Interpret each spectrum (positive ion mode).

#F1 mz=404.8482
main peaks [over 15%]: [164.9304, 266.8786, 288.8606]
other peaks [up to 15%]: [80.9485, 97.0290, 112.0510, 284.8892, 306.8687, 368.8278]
Reads as inorganic or metal-containing ion. RT = 0.7 min

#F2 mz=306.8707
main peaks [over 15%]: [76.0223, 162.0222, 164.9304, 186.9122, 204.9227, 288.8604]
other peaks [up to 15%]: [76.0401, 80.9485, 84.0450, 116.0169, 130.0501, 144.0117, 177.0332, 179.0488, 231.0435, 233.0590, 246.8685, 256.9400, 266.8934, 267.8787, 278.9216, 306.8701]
Mass differences fit H2O to 288.8604. Small ions: 84.0450 C4H6NO+. Formula: undetermined. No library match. RT = 0.7 min

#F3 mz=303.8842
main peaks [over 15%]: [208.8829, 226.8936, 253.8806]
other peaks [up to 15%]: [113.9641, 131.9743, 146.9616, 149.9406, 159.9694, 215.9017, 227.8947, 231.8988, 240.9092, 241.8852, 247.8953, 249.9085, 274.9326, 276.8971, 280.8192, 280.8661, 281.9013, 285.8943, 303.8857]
Reads as inorganic or metal-containing ion. RT = 1.1 min

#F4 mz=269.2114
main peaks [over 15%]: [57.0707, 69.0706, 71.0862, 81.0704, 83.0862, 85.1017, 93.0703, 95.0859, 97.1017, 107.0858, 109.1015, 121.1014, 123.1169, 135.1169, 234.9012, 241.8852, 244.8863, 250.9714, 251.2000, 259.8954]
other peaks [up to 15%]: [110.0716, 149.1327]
Ion formula C16H29O3+; adduct and structure open. RT = 1.3 min.
Assigned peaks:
- 57.0707 = C4H9+
- 69.0706 = C5H9+
- 71.0862 = C5H11+
- 81.0704 = C6H9+
- 83.0862 = C6H11+
- 85.1017 = C6H13+
- 93.0703 = C7H9+
- 95.0859 = C7H11+
- 97.1017 = C7H13+
- 107.0858 = C8H11+
- 109.1015 = C8H13+
- 121.1014 = C9H13+
- 123.1169 = C9H15+
- 135.1169 = C10H15+
- 149.1327 = C11H17+

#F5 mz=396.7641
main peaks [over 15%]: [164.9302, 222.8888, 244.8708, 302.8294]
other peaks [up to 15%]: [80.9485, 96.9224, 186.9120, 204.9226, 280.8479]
Reads as inorganic or metal-containing ion. RT = 0.7 min

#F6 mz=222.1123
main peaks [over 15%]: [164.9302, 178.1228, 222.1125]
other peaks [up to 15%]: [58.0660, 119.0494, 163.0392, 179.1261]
Ion formula C12H16NO3+; adduct and structure open. This scan alone may not settle the call. Much of the strong signal is not assigned to this ion. RT = 0.7 min

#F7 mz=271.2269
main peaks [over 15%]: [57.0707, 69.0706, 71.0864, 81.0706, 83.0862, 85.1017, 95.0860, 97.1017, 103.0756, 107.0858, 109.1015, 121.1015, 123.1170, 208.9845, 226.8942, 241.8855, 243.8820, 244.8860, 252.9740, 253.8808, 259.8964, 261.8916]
Ion formula probably C16H31O3+. RT = 0.2 min

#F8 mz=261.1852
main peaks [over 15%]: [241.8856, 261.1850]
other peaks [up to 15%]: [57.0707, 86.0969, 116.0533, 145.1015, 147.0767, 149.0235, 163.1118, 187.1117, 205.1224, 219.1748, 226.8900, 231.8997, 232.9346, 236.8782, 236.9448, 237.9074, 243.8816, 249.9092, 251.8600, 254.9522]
Mass differences fit C2H2O to 219.1748, C4H8 to 205.1224. Small ions: 145.1015 C11H13+, 86.0969 C5H12N+, 57.0707 C4H9+. Often a marker: 86.0969 (leucine or isoleucine immonium); isomers are possible. Formula: undetermined. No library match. RT = 1.2 min

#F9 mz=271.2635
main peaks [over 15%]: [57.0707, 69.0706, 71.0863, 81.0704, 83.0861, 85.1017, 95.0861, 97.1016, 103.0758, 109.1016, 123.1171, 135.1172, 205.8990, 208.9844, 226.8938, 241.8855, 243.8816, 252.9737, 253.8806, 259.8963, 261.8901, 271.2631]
C17H35O2+; most likely C17H34O2 as [M+H]+. No structure assigned. Likely class: Fatty Acyls. RT = 1.3 min.
Assigned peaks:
- 57.0707 = C4H9+
- 69.0706 = C5H9+
- 71.0863 = C5H11+
- 81.0704 = C6H9+
- 83.0861 = C6H11+
- 85.1017 = C6H13+
- 95.0861 = C7H11+
- 97.1016 = C7H13+
- 103.0758 = C5H11O2+
- 109.1016 = C8H13+
- 123.1171 = C9H15+
- 135.1172 = C10H15+
- 271.2631 = precursor

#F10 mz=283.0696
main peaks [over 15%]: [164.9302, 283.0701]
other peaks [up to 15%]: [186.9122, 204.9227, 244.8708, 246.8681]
Reads as inorganic or metal-containing ion. RT = 0.6 min

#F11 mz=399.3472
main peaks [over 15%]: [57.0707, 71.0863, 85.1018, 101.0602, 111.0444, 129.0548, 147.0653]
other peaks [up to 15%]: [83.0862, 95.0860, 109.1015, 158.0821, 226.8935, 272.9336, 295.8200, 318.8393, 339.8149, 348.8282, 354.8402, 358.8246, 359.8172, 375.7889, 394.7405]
C24H47O4+; most likely C24H46O4 as [M+H]+. No structure assigned. Likely class: Fatty Acyls. RT = 1.2 min.
Ranked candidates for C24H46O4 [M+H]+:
- bis(7-methyloctyl) hexanedioate, CC(C)CCCCCCOC(=O)CCCCC(=O)OCCCCCCC(C)C 16%
- dinonyl hexanedioate, CCCCCCCCCOC(=O)CCCCC(=O)OCCCCCCCCC 3%
- something else 81%
Assigned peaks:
- 57.0707 = C4H9+
- 71.0863 = C5H11+
- 85.1018 = C6H13+
- 101.0602 = C5H9O2+
- 111.0444 = C6H7O2+
- 129.0548 = C6H9O3+
- 147.0653 = C6H11O4+

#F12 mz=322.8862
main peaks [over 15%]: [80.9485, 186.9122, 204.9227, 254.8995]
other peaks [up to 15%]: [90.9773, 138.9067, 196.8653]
Reads as inorganic or metal-containing ion. RT = 0.6 min

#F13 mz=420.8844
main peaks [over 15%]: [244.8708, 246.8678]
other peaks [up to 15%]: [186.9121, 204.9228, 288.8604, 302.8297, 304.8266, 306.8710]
Reads as inorganic or metal-containing ion. RT = 0.6 min

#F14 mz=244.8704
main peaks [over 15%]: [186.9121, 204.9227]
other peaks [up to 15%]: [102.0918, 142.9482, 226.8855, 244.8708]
Reads as inorganic or metal-containing ion. RT = 0.7 min

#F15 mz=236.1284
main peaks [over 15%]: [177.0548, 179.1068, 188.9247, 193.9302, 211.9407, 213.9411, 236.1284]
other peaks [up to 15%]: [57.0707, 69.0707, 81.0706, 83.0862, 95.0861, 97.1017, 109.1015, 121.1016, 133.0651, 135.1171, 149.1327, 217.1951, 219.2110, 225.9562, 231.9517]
Ion formula probably C13H18NO3+. The call may need more than this one scan. RT = 0.8 min

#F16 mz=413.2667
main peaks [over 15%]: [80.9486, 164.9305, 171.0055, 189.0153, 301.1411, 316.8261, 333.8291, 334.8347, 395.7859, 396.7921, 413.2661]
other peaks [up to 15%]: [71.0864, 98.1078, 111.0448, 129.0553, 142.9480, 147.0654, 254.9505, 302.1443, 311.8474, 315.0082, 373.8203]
Tentatively Diisooctyl phthalate, CC(C)CCCCCOC(=O)c1ccccc1C(=O)OCCCCCC(C)C or a related isomer (C24H38O4, [M+Na]+). RT = 0.8 min

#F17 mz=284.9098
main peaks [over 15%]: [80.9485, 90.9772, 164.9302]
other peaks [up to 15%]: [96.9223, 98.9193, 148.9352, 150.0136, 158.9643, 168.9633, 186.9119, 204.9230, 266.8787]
Reads as inorganic or metal-containing ion. RT = 0.6 min

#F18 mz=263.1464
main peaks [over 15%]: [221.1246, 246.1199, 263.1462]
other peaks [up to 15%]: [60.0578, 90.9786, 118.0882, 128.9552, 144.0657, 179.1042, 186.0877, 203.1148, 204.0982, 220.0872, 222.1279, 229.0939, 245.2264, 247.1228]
[M+H]+ of C8H18N6O4; best candidate, uncertain: Streptidine, NC(N)=NC1C(O)C(O)C(O)C(N=C(N)N)C1O. RT = 0.6 min.
Ranked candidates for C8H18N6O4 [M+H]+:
- Streptidine, NC(N)=NC1C(O)C(O)C(O)C(N=C(N)N)C1O 53%
- NN=CNC1C(O)C(O)C(O)C(N=C(N)N)C1O 5%
- something else 42%
Assigned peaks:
- 186.0877 = C7H12N3O3+
- 203.1148 = C7H15N4O3+
- 204.0982 = C7H14N3O4+
- 221.1246 = C7H17N4O4+
- 246.1199 = C8H16N5O4+
- 263.1462 = precursor

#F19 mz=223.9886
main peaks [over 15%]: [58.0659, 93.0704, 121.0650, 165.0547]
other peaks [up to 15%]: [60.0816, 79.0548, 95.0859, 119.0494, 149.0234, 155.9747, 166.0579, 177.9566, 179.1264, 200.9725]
Formula: undetermined. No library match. RT = 1.1 min

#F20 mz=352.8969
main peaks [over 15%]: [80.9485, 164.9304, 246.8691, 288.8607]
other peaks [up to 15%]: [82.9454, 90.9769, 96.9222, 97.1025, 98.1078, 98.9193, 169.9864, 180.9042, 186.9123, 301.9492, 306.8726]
Reads as inorganic or metal-containing ion. RT = 0.6 min

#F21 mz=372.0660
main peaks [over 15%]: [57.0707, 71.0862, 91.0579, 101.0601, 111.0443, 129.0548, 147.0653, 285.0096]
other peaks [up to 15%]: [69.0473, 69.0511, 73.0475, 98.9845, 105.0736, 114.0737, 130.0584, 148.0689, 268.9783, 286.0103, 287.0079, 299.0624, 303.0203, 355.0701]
Small ions: 111.0443 C6H7O2+, 101.0601 C5H9O2+, 71.0862 C5H11+, 57.0707 C4H9+. Candidate ion formulas, none certain: C15H19NO6PS+, score 0.19; C17H14N3O5S+, score 0.10. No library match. RT = 0.2 min

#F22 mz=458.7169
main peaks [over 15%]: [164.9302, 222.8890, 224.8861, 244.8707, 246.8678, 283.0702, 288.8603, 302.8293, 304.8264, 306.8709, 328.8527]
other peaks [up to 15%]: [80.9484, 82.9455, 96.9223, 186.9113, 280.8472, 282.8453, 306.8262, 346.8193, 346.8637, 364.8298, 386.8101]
Reads as inorganic or metal-containing ion. RT = 0.7 min

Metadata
Species: Mus musculus
Instrument: Q Exactive Plus
Material: cells
Treatment: acetamiprid
Strain: Neuro-2a
Project: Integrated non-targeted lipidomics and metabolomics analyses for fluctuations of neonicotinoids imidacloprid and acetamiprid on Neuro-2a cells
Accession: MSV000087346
